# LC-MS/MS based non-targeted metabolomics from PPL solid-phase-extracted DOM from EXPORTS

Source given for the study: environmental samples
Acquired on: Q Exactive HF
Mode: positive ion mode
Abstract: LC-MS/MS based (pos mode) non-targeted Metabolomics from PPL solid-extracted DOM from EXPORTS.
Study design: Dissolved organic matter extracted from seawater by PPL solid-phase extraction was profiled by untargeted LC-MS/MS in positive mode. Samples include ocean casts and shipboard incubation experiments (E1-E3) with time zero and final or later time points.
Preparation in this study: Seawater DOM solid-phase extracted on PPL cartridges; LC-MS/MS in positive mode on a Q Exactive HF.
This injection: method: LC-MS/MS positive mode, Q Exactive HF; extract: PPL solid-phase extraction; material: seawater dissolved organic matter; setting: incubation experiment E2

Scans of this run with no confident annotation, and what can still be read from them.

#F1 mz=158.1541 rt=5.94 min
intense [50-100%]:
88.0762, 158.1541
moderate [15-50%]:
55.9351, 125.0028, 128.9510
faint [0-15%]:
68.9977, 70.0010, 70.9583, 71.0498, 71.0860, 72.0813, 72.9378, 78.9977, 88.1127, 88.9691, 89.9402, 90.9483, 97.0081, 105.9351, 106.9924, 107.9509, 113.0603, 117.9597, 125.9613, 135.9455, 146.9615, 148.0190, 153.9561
Likely formula C9H19NO ([M+H]+, ion C9H20NO+).

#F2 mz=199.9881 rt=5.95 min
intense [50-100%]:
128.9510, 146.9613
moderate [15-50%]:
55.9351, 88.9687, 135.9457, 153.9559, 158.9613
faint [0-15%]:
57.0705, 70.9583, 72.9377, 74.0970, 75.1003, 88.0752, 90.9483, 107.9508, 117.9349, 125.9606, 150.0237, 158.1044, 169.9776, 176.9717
Reads as inorganic or metal-containing ion.

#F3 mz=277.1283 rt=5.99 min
intense [50-100%]:
157.0497 [C7H9O4+]
moderate [15-50%]:
133.0497 [C5H9O4+]
faint [0-15%]:
105.0188 [C3H5O4+], 115.0396 [C5H7O3+], 119.0856, 129.0183 [C5H5O4+], 133.1008, 139.0029, 143.0854, 145.1012, 157.0132, 157.1010, 159.1169, 161.0964, 171.1171, 173.1325, 175.1119, 185.0961, 185.1322, 189.0910, 189.1270, 203.1431, 213.1267, 217.0862, 217.1229, 231.1018, 231.1376, 259.1324
Tentatively Triethyl citrate, CCOC(=O)CC(O)(CC(=O)OCC)C(=O)OCC (C12H20O7, [M+H]+).
Chance of each structure for C12H20O7 [M+H]+: Triethyl citrate, CCOC(=O)CC(O)(CC(=O)OCC)C(=O)OCC, p=0.63; something else, p=0.37

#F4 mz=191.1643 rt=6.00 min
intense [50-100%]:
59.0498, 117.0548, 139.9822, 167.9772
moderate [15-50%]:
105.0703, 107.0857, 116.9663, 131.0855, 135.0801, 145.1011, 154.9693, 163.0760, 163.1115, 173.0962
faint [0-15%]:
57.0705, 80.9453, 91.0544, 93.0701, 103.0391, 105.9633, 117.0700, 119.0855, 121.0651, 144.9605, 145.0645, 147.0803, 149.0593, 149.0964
Likely formula C10H22O3 ([M+H]+, ion C10H23O3+). Much of the strong signal is not assigned to this ion.

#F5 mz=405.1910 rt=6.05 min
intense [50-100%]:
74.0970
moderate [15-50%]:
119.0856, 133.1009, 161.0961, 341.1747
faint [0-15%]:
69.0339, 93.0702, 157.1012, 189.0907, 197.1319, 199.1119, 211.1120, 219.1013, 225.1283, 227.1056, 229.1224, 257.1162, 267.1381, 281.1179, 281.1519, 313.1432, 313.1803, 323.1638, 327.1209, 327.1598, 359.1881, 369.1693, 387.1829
Likely formula C22H28O7 ([M+H]+, ion C22H29O7+).

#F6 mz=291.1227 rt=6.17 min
intense [50-100%]:
121.0287 [C7H5O2+]
moderate [15-50%]:
123.0443 [C7H7O2+], 135.0806 [C9H11O+], 217.0863 [C13H13O3+ loss of C3H6O2]
faint [0-15%]:
107.0490, 119.0855, 121.0650 [C8H9O+], 143.0854, 157.1007 [C12H13+], 161.0959 [C11H13O+], 171.0804 [C12H11O+], 171.1171 [C13H15+], 175.1111, 183.0650 [C9H11O4+], 185.0960 [C13H13O+], 185.1331 [C14H17+], 189.0911 [C12H13O2+], 203.1067 [C13H15O2+ loss of C3H4O3], 213.0914 [C14H13O2+ loss of C2H6O3], 217.1217, 218.2251, 231.1014 [C14H15O3+ loss of C2H4O2], 231.1378, 245.1168, 245.1528, 259.0962, 273.1483, 291.1239 [C16H19O5+ precursor]
Likely formula C16H18O5 ([M+H]+, ion C16H19O5+).

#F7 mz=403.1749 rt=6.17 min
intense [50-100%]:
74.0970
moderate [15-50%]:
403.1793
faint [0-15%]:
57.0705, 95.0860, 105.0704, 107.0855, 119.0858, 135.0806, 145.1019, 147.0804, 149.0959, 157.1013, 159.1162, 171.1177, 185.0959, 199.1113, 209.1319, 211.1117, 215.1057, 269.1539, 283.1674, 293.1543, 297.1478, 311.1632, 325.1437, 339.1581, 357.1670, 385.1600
Likely formula C22H26O7 ([M+H]+, ion C22H27O7+). Much of the strong signal is not assigned to this ion.

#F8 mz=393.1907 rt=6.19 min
intense [50-100%]:
74.0971, 217.2701
moderate [15-50%]:
81.0706 [C6H9+], 107.0860 [C8H11+], 119.0855 [C9H11+], 121.1014 [C9H13+], 133.1013 [C10H13+], 145.1006 [C11H13+], 161.0959 [C11H13O+], 171.1176 [C13H15+], 173.0961 [C12H13O+], 175.0752 [C11H11O2+], 175.1118 [C12H15O+], 185.0961 [C13H13O+], 187.1121 [C13H15O+], 191.1066 [C12H15O2+], 199.1115 [C14H15O+], 211.1117 [C15H15O+], 213.1278 [C15H17O+], 227.1062, 241.1229 [C16H17O2+], 269.1532, 283.1333 [C18H19O3+], 287.1294 [C17H19O4+], 301.1439 [C18H21O4+ loss of C3H8O3], 311.1654 [C20H23O3+ loss of CH6O4], 315.1591 [C19H23O4+ loss of C2H6O3], 329.1373
Best ion formula, uncertain: C21H29O7+.

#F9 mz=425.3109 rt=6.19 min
intense [50-100%]:
59.0498 [C3H7O+]
moderate [15-50%]:
74.0970
faint [0-15%]:
57.0342 [C3H5O+], 57.0706, 75.1005, 117.0914 [C6H13O2+], 173.0963
[M+H]+ of C21H44O8; a weak lead is CC(O)COCC(C)OCC(C)OCC(C)OCC(C)OCC(C)OCC(C)O or something close to it.
Chance of each structure for C21H44O8 [M+H]+: PPG (7), CC(O)COC(C)COC(C)COC(C)COC(C)COC(C)COC(C)CO, p=0.30; CC(O)COCC(C)OCC(C)OCC(C)OCC(C)OCC(C)OCC(C)O, p=0.04; something else, p=0.66

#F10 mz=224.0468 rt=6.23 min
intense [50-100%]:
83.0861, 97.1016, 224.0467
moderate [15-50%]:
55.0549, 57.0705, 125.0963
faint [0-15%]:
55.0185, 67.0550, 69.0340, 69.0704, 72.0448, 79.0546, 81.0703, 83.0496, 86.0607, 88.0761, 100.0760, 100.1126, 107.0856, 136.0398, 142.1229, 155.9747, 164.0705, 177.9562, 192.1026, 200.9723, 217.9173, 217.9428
Low-mass fragments fit 107.0856 C8H11+, 86.0607 C4H8NO+, 81.0703 C6H9+, 79.0546 C6H7+, 72.0448 C3H6NO+, 69.0704 C5H9+, 69.0340 C4H5O+.

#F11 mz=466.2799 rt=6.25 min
intense [50-100%]:
74.0970 [C4H12N+]
moderate [15-50%]:
102.0553 [C4H8NO2+], 448.2693, 466.2804 [C25H40NO7+ precursor]
faint [0-15%]:
57.0707 [C4H9+], 81.0703, 84.0451 [C4H6NO+], 95.0858, 110.0604, 119.0856, 124.0756 [C7H10NO+], 125.0596, 128.0706, 142.0864 [C7H12NO2+], 218.1681, 218.1930, 234.1485, 274.1799
Best ion formula, uncertain: C25H40NO7+.

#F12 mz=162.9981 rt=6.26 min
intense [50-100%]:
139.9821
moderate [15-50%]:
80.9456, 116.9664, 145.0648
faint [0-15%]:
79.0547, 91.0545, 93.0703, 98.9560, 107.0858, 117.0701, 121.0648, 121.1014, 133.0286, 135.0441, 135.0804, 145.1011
Reads as inorganic or metal-containing ion.

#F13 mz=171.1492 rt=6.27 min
intense [50-100%]:
72.0450 [C3H6NO+ loss of C6H13N], 89.0714 [C3H9N2O+ loss of C6H10], 171.1492 [C9H19N2O+ precursor]
moderate [15-50%]:
83.0861 [C6H11+ loss of C3H8N2O], 148.9770, 156.0935
faint [0-15%]:
55.0549 [C4H7+], 78.9978, 89.9403, 93.0708, 97.0080, 107.9511, 111.0444, 115.0538, 125.9612, 128.0619, 130.9664, 143.0859, 148.0187
Tentatively 3-Cyclohexyl-1,1-dimethylurea, CN(C)C(=O)NC1CCCCC1 (C9H18N2O, [M+H]+).
Chance of each structure for C9H18N2O [M+H]+: 3-Cyclohexyl-1,1-dimethylurea, CN(C)C(=O)NC1CCCCC1, p=0.55; something else, p=0.45

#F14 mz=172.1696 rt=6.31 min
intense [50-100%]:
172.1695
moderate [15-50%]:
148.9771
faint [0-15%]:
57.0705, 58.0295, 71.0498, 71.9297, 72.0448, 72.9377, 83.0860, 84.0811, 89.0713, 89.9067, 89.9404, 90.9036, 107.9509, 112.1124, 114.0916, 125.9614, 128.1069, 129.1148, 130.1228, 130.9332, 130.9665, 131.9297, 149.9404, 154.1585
The ion is C10H22NO+.

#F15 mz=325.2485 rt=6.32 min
intense [50-100%]:
133.1011 [C10H13+], 255.1744, 273.1850
moderate [15-50%]:
67.0549 [C5H7+], 81.0703 [C6H9+], 93.0703 [C7H9+], 95.0861 [C7H11+], 105.0701 [C8H9+], 107.0860 [C8H11+], 109.1014 [C8H13+], 119.0858 [C9H11+], 121.1013 [C9H13+], 131.0854 [C10H11+], 135.0802 [C9H11O+], 135.1169 [C10H15+], 145.1011 [C11H13+], 147.1169 [C11H15+], 159.1171 [C12H15+], 161.0964 [C11H13O+], 163.1117 [C11H15O+], 171.1167 [C13H15+], 175.1115 [C12H15O+], 189.1275, 227.1790, 237.1631, 272.2006, 290.2113, 291.1958
Likely formula C18H32N2O3 ([M+H]+, ion C18H33N2O3+). A better scan would help confirm this.

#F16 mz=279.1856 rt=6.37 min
intense [50-100%]:
236.1308 [C16H16N2+•], 237.1387 [C16H17N2+ loss of C3H6]
moderate [15-50%]:
208.0994 [C14H12N2+•], 221.1070 [C15H13N2+ loss of C4H10], 279.1866 [C19H23N2+ precursor]
faint [0-15%]:
105.0700, 119.0860, 131.0857, 133.1012, 135.0810, 145.1010 [C11H13+], 147.1172, 149.0968, 159.0805, 159.1169 [C12H15+], 163.0757, 173.0955, 173.1325, 175.1126, 177.0911, 187.1118, 191.1075, 205.1225, 233.1165, 233.1529, 237.1664, 261.1490, 264.1579
Likely formula C19H22N2 ([M+H]+, ion C19H23N2+).
Chance of each structure for C19H22N2 [M+H]+: CCN(c1ccc(-c2cc3ccccc3[nH]2)cc1)C(C)C (in silico), p=0.10; something else, p=0.90

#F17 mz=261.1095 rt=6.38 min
intense [50-100%]:
261.1090 [C13H18NaO4+ precursor]
moderate [15-50%]:
145.1012 [C11H13+], 159.1167 [C12H15+], 173.0961 [C12H13O+ loss of CH5NaO3], 173.1325, 187.1121 [C13H15O+ loss of H3NaO3], 201.0917 [C13H13O2+ loss of H5NaO2], 201.1277, 215.1074, 215.1436
faint [0-15%]:
105.0702 [C8H9+], 107.0860 [C8H11+], 119.0858 [C9H11+], 121.1016 [C9H13+], 131.0856 [C10H11+], 133.1014 [C10H13+], 143.0854 [C11H11+], 157.1014 [C12H13+], 159.0805 [C11H11O+], 161.0965 [C11H13O+], 169.1021 [C13H13+ loss of H5NaO4], 171.1168, 177.0910 [C11H13O2+ loss of C2H5NaO2], 187.0752 [C12H11O2+ loss of CH7NaO2], 187.1487, 219.1391, 243.1010, 243.1398
Best ion formula, uncertain: C13H18NaO4+.

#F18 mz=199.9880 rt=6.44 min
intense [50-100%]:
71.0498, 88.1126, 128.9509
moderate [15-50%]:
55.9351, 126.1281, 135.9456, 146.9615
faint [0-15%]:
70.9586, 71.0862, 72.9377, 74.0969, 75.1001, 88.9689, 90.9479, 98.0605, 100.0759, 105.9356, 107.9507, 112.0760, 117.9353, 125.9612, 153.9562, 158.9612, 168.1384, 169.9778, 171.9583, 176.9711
Probably not a sample metabolite as such: iron adduct ion, FeC5H8N2O3+.

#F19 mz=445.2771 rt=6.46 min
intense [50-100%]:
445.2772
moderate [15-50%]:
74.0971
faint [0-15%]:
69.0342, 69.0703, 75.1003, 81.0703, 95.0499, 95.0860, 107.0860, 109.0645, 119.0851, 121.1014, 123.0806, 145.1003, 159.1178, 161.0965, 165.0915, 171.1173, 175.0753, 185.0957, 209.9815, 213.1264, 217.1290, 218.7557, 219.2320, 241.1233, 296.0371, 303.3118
Low-mass fragments fit 171.1173 C13H15+, 165.0915 C10H13O2+, 123.0806 C8H11O+, 121.1014 C9H13+, 107.0860 C8H11+, 95.0860 C7H11+, 95.0499 C6H7O+, 81.0703 C6H9+, 74.0971 C4H12N+, 69.0703 C5H9+.
